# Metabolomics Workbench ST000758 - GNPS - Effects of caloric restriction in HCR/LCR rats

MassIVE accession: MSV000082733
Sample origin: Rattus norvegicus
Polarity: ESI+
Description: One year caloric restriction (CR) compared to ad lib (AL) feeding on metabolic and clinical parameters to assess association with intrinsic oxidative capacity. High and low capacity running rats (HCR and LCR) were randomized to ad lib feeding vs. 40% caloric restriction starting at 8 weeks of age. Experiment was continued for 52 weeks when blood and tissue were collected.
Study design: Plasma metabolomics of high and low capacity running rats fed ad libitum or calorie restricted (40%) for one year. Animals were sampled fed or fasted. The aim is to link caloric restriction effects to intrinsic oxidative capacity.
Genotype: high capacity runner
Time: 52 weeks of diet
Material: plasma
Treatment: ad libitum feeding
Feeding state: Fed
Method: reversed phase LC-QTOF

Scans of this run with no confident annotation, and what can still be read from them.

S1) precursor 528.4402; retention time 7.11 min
**Tall (50-100%)** 369.351 [C27H45+]
**Medium (10-50%)** 370.354,528.438 [C34H58NO3+ (precursor)]
**Short (0-10%)** 161.131,147.117
What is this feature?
Ion formula probably C34H58NO3+.

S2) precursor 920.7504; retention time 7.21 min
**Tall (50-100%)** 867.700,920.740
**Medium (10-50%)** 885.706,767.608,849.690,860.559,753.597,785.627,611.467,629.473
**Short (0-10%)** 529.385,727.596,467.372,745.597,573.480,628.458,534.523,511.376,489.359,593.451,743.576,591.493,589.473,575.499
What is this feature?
Ion formula probably C55H102NO9+. The call may need more than this one scan.

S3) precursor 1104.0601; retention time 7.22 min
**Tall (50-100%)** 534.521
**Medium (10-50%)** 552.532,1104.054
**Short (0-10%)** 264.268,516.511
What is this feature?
Ion formula probably C70H139N2O6+. Much of the strong signal is not assigned to this ion.

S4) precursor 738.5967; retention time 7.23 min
**Tall (50-100%)** 369.351 [C27H45+]
**Medium (10-50%)** 738.595,685.547
**Short (0-10%)** 367.336 [C27H43+],703.566 [C47H75O4+ loss of H2O + NH3],317.212 [C20H29O3+],721.583 [C47H77O5+ loss of NH3],335.223 [C20H31O4+],370.354,299.201
What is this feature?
[M+NH4]+ of C47H76O5; a weak lead is CCCCCC(O)C=CC1C(O)CC(=O)C1CC=CCCCC(=O)OC1CCC2(C)C(=CCC3C2CCC2(C)C(C(C)CCCC(C)C)CCC32)C1 or something close to it. Likely class: Steroids and steroid derivatives.
Structure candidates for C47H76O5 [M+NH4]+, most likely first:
CCCCCC(O)C=CC1C(O)CC(=O)C1CC=CCCCC(=O)OC1CCC2(C)C(=CCC3C2CCC2(C)C(C(C)CCCC(C)C)CCC32)C1, p=30%
something else, p=70%

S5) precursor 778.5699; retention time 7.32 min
**Tall (50-100%)** 637.552,387.288 [C25H39O3+]
**Medium (10-50%)** 579.532,369.350 [C27H45+],392.290 [C20H43NO4P+],575.503 [C37H67O4+],761.577 [C45H80NO6P+•],505.350,743.576,184.072
**Short (0-10%)** 743.612,599.498,397.381 [C29H49+],720.558,760.575,510.291,549.482,601.509,370.353,313.273 [C19H37O3+],361.272 [C23H37O3+],507.366,725.548 [C42H78O7P+ loss of C3H3N],487.345,418.308,337.276 [C21H37O3+],375.218,761.608
Annotation?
Ion formula probably C45H81NO7P+. Likely class: Glycerophospholipids.

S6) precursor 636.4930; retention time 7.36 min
**Tall (50-100%)** 369.351 [C27H45+]
**Medium (10-50%)** 601.507,636.498 [C41H66NO4+ (precursor)],619.514
**Short (0-10%)** 338.274,339.283,337.271,161.133,619.471,147.117
What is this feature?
[M+NH4]+ of C41H62O4; a weak lead is CCC1CC(C)OC(c2ccc(C(=O)OC3CCC4(C)C(=CCC5C4CCC4(C)C(C(C)CCCC(C)C)CCC54)C3)cc2)O1 or something close to it. Likely class: Steroids and steroid derivatives.
Structure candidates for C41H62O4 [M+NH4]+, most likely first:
CCC1CC(C)OC(c2ccc(C(=O)OC3CCC4(C)C(=CCC5C4CCC4(C)C(C(C)CCCC(C)C)CCC54)C3)cc2)O1, p=11%
something else, p=89%

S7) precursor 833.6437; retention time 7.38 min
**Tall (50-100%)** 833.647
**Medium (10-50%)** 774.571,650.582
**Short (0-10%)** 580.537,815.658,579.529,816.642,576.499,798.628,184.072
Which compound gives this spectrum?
Ion formula C47H91N2NaO6P+; adduct and structure open.

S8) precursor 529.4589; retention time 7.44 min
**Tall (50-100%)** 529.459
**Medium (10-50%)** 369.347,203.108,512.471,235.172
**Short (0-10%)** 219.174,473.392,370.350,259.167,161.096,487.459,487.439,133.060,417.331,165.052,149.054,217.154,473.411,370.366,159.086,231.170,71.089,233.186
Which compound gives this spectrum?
Ion formula probably C35H61O3+. This scan alone may not settle the call.

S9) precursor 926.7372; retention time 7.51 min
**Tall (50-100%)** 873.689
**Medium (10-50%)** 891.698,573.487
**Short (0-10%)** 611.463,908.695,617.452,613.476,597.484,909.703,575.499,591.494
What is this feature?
Ion formula C57H100NO8+; adduct and structure open. This scan alone may not settle the call.

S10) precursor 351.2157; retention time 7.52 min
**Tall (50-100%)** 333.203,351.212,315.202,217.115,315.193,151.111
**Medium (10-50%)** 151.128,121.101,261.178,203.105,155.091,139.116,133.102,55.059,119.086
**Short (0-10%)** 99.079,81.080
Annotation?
Ion formula C20H31O5+; adduct and structure open. May be an in-source fragment.

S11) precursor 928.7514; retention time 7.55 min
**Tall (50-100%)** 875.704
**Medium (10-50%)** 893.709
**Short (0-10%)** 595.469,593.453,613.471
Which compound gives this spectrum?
Ion formula probably C57H102NO8+.

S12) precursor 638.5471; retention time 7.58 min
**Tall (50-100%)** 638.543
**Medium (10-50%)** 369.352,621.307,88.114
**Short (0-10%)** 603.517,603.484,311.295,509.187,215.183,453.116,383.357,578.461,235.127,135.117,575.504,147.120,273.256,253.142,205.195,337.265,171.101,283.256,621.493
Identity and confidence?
Mass differences fit H2O + NH3 to 603.517. Small ions: 135.117 C10H15+.

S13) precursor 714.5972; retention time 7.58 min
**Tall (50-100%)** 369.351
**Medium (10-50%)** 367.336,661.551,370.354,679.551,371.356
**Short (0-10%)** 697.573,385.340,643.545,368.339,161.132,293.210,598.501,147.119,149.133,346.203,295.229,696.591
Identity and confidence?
Candidate ion formulas, none certain: C40H80N3O7+ 0.33.

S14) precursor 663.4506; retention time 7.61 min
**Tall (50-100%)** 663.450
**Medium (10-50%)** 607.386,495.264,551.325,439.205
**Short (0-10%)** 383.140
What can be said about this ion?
Ion formula probably C42H64O4P+. Another ion of the same compound would help confirm this.

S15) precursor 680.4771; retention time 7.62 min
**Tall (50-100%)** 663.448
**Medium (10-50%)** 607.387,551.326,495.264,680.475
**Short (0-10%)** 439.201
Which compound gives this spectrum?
Ion formula probably C42H67NO4P+. Another ion of the same compound would help confirm this.
